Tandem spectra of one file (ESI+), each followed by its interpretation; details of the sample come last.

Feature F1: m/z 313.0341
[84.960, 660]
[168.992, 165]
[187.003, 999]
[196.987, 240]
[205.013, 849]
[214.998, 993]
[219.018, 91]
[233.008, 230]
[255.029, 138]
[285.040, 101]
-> Candidate ion formulas, none certain: C5H15N4NaO6PS+, score 0.09. Losses from the precursor: CO to 285.040.

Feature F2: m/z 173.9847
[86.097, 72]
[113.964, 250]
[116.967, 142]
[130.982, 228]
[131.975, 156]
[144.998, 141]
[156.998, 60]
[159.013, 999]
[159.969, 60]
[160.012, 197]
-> Likely inorganic or metal-containing ion.

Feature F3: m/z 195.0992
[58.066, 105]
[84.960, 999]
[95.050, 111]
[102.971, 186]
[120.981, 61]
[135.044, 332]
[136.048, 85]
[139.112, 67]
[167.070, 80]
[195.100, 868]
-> Best ion formula, uncertain: C9H16NaO3+. The call may need more than this one scan.

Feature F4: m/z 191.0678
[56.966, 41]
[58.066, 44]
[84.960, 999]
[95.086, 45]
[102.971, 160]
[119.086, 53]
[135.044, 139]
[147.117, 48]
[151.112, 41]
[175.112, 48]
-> Composition C9H12NaO3+; not identified further. This ion alone may not settle the call. Some main peaks are unassigned, so the spectrum may be mixed.

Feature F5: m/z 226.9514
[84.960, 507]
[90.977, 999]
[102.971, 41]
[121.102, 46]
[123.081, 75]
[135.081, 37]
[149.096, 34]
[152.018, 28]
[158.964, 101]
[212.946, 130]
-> Likely inorganic or metal-containing ion.

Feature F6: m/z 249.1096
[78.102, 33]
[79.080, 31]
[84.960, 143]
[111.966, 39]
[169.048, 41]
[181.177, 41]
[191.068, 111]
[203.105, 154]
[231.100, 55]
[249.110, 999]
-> Best ion formula, uncertain: C12H18NaO4+. This scan alone may not settle the call.
Peaks: 169.048 = C6H10NaO4+ (loss of C6H8); 191.068 = C9H12NaO3+ (loss of C3H6O); 203.105 = C11H16NaO2+ (loss of CH2O2); 231.100 = C12H16NaO3+ (loss of H2O); 249.110 = C12H18NaO4+ (precursor)

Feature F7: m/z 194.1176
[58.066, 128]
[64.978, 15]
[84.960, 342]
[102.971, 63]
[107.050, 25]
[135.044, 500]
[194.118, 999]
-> [M]+ of C11H16NO2; best candidate, uncertain: (4-carboxyphenyl)methyl-trimethylazanium, C[N+](C)(C)Cc1ccc(C(=O)O)cc1.
Candidates for C11H16NO2 [M]+, with the chance of each: (4-carboxyphenyl)methyl-trimethylazanium, C[N+](C)(C)Cc1ccc(C(=O)O)cc1 (0.53); (3-carboxyphenyl)methyl-trimethylazanium, C[N+](C)(C)Cc1cccc(C(=O)O)c1 (0.05); not listed (0.42)
Peaks: 58.066 = C3H8N+; 107.050 = C7H7O+ (loss of C4H9NO); 135.044 = C8H7O2+ (loss of C3H9N); 194.118 = C11H16NO2+ (precursor)

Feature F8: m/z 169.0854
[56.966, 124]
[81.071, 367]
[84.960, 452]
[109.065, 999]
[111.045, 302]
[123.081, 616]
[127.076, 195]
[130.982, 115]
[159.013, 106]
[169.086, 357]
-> Likely formula C9H12O3 ([M+H]+, ion C9H13O3+).
Candidates for C9H12O3 [M+H]+, with the chance of each: 3-methyl-2-(3-oxobutyl)-2H-furan-5-one, CC(=O)CCC1OC(=O)C=C1C (0.18); 3,5-dimethyl-5-(2-oxopropyl)furan-2-one, CC(=O)CC1(C)C=C(C)C(=O)O1 (0.14); CC(=O)CCC1=C(C)COC1=O (in silico) (0.07); CC(=O)CC1OC(=O)C(C)=C1C (in silico) (0.03); not listed (0.58)
Peaks: 81.071 = C6H9+ (loss of C3H4O3); 109.065 = C7H9O+ (loss of C2H4O2); 111.045 = C6H7O2+ (loss of C3H6O); 123.081 = C8H11O+ (loss of CH2O2); 127.076 = C7H11O2+ (loss of C2H2O); 169.086 = C9H13O3+ (precursor)

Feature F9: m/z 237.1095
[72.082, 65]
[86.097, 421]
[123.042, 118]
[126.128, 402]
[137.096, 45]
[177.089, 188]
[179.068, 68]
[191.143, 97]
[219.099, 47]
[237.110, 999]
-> Losses from the precursor: H2O to 219.099, C2H4O2 to 177.089. Fragments with one fitting formula: 137.096 C9H13O+.

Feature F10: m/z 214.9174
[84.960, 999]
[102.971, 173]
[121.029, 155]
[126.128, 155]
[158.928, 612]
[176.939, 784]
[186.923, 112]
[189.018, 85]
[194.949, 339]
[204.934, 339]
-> Likely inorganic or metal-containing ion.

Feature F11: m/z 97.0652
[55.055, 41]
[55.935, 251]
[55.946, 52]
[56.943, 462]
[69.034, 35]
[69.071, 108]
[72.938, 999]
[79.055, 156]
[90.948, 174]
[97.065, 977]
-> Losses from the precursor: H2O to 79.055, CO to 69.071. Fragments with one fitting formula: 79.055 C6H7+.

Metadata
Acquired on: Q Exactive
Preparation in this study: Chemical standards in a 96-well plate, analysed by LC-MS/MS on a Q Exactive, positive mode (p).
This injection: method: Q Exactive, positive mode, LC-MS/MS; run type: standard
Project: MSMS-Chooser - GNPS00006
